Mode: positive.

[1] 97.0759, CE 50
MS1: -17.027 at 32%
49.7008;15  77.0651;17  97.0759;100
Ion formula probably C5H9N2+. Another ion of the same compound would help confirm this. Observed at 588 s.

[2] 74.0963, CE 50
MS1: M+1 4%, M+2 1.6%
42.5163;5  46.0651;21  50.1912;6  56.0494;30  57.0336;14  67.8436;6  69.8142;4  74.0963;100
The ion is C4H12N+. Observed at 588 s.

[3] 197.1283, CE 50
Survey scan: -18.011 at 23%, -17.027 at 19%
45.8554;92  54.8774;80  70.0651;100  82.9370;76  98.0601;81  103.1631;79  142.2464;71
Ion C10H17N2O2+, likely [M+H]+ of C10H16N2O2; structure open. Much of the strong signal is not assigned to this ion. Observed at 589 s.

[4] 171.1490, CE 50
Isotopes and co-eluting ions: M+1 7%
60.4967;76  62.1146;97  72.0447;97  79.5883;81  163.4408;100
The ion is C9H19N2O+. This scan alone may not settle the call. Much of the strong signal is not assigned to this ion. Observed at 589 s.

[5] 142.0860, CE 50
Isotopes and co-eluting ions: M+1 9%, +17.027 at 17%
68.7178;26  70.0651;100 [C4H8N+]  76.1772;22  78.5804;25  96.0806;42 [C6H10N+]  107.3218;22  142.0863;62 [C7H12NO2+ (precursor)]
The ion is C7H12NO2+. Observed at 589 s.
Possible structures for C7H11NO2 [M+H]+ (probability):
CC1OC(=O)C2CCCN12, p=0.14
not listed, p=0.86

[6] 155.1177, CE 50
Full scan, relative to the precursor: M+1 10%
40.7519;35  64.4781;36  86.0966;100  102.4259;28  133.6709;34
The ion is C8H15N2O+. This scan alone may not settle the call. Much of the strong signal is not assigned to this ion. Observed at 589 s.

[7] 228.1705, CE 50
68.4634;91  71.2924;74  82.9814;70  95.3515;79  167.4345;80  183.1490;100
The ion is C11H22N3O2+. This scan alone may not settle the call. Much of the strong signal is not assigned to this ion. The spectrum may be mixed. Observed at 590 s.

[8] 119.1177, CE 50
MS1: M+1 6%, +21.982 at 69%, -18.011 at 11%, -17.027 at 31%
87.6249;62  102.0913;100 [C5H12NO+]  119.1178;68 [C5H15N2O+ (precursor)]
Ion C5H15N2O+, likely [M+H]+ of C5H14N2O; structure open. This scan alone may not settle the call. Observed at 590 s.

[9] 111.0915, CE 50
83.0604;24 [C4H7N2+]  106.5807;16  111.0914;100 [C6H11N2+ (precursor)]
The ion is C6H11N2+. This scan alone may not settle the call. The spectrum may be mixed. Observed at 591 s.

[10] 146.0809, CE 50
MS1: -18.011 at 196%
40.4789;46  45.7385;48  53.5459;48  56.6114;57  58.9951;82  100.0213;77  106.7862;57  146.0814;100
The ion is C6H12NO3+. This scan alone may not settle the call. Much of the strong signal is not assigned to this ion. Observed at 594 s.

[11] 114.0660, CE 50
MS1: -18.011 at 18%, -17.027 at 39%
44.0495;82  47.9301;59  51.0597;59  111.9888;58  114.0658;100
Ion formula probably C4H8N3O+. Observed at 594 s.

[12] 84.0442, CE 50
42.2030;22  56.0494;100 [C3H6N+]  84.0446;88 [C4H6NO+ (precursor)]
Ion C4H6NO+, likely [M+H]+ of C4H5NO; structure open. This scan alone may not settle the call. The spectrum may be mixed. Observed at 597 s.

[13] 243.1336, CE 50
58.0652;70 [C3H8N+]  84.0805;100 [C5H10N+]  98.0962;40 [C6H12N+]  120.1184;48  133.0143;41  226.2542;65
Ion formula probably C11H19N2O4+. The spectrum may be mixed. Observed at 598 s.

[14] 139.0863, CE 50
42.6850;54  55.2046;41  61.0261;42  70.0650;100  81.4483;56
Ion formula probably C7H11N2O+. Another ion of the same compound would help confirm this. The spectrum may be mixed. Observed at 598 s.

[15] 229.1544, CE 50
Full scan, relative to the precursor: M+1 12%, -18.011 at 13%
70.0650;100 [C4H8N+]
The ion is C11H21N2O3+. Observed at 598 s.

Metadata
MS platform: Thermo Orbitrap Exploris 240
Run type: blank
This injection: material: Bacterial cells
Dataset: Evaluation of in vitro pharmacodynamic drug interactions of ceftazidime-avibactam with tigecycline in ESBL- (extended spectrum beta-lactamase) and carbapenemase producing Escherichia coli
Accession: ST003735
